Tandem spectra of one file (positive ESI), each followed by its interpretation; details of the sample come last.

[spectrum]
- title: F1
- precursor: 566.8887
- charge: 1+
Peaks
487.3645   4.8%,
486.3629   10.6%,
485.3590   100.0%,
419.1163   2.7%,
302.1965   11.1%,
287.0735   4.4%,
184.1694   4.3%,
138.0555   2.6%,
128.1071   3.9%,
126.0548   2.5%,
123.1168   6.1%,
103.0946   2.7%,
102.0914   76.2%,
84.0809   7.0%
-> Likely inorganic or metal-containing ion. This scan alone may not settle the call. (p = 0.78). tR 0.6 min.

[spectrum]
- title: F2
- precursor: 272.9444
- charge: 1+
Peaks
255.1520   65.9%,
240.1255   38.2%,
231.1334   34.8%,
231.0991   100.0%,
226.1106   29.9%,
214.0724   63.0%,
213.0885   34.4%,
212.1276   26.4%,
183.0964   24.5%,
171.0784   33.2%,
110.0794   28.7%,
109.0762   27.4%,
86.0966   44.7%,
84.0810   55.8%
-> Likely inorganic or metal-containing ion. This scan alone may not settle the call. (p = 0.78). tR 0.7 min.

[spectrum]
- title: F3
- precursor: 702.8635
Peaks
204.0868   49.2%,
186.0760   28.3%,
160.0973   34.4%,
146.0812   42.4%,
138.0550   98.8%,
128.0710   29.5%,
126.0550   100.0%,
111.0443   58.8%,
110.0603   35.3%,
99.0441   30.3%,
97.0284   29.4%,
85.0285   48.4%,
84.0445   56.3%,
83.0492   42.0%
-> Small ions: 160.0973 C7H14NO3+, 146.0812 C6H12NO3+, 138.0550 C7H8NO2+, 128.0710 C6H10NO2+, 126.0550 C6H8NO2+, 111.0443 C6H7O2+, 110.0603 C6H8NO+, 99.0441 C5H7O2+, 97.0284 C5H5O2+, 85.0285 C4H5O2+, 84.0445 C4H6NO+, 83.0492 C5H7O+. tR 0.7 min.

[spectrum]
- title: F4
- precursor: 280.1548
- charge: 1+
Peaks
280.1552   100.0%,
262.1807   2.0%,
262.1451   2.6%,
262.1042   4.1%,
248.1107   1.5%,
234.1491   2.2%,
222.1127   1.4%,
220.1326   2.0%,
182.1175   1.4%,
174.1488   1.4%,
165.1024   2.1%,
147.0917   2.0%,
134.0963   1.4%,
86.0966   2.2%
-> Best ion formula, uncertain: C15H22NO4+. (p = 0.59). tR 0.7 min.
Fragment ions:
  86.0966: C5H12N+
  134.0963: C9H12N+
  182.1175: C10H16NO2+ (loss of C5H6O2)
  220.1326: C13H18NO2+ (loss of C2H4O2)
  222.1127: C12H16NO3+ (loss of C3H6O)
  234.1491: C14H20NO2+ (loss of CH2O2)
  280.1552: precursor

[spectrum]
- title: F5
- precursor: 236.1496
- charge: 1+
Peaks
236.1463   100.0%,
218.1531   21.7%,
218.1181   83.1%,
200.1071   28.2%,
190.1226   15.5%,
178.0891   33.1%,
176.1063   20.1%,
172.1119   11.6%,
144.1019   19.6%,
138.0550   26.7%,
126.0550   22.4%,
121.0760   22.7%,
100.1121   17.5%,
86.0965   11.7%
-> Composition C10H22NO5+; not identified further. This scan alone may not settle the call. tR 0.7 min.

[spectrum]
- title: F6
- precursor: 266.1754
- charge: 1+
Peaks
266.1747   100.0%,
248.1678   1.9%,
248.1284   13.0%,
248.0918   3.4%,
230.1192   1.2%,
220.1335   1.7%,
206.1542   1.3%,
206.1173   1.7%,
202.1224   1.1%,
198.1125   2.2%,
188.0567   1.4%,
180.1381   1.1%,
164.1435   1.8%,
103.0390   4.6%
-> Composition C15H24NO3+; not identified further. This scan alone may not settle the call. tR 0.7 min.

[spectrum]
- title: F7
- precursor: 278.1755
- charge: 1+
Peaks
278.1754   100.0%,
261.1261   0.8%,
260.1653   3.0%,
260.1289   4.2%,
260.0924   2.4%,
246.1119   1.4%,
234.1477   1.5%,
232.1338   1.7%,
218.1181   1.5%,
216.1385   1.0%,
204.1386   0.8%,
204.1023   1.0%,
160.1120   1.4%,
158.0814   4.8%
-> Best ion formula, uncertain: C16H24NO3+. (p = 0.85). tR 0.7 min.
Fragment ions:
  158.0814: C7H12NO3+
  160.1120: C11H14N+
  204.1023: C12H14NO2+ (loss of C4H10O)
  204.1386: C13H18NO+ (loss of C3H6O2)
  216.1385: C14H18NO+ (loss of C2H6O2)
  218.1181: C13H16NO2+ (loss of C3H8O)
  232.1338: C14H18NO2+ (loss of C2H6O)
  260.1653: C16H22NO2+ (loss of H2O)
  278.1754: precursor

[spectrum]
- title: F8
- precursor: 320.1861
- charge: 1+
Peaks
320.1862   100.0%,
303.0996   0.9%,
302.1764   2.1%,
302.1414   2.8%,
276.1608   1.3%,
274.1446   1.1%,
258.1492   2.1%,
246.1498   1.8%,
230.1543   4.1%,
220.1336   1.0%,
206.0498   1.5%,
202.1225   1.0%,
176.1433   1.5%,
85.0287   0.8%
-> Best ion formula, uncertain: C18H26NO4+. (p = 0.85). tR 0.7 min.
Fragment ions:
  85.0287: C4H5O2+
  176.1433: C12H18N+
  202.1225: C13H16NO+
  220.1336: C13H18NO2+
  230.1543: C15H20NO+ (loss of C3H6O3)
  246.1498: C15H20NO2+ (loss of C3H6O2)
  258.1492: C16H20NO2+ (loss of C2H6O2)
  274.1446: C16H20NO3+ (loss of C2H6O)
  320.1862: precursor

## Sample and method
Source given for the study: environmental samples
Acquired on: Q Exactive
Study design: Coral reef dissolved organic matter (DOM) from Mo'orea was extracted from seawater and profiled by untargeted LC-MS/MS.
Setting: coral reef, Mo'orea
Method: Q Exactive LC-MS/MS, PPL extract
Material: seawater DOM (PPL extract)
Dataset: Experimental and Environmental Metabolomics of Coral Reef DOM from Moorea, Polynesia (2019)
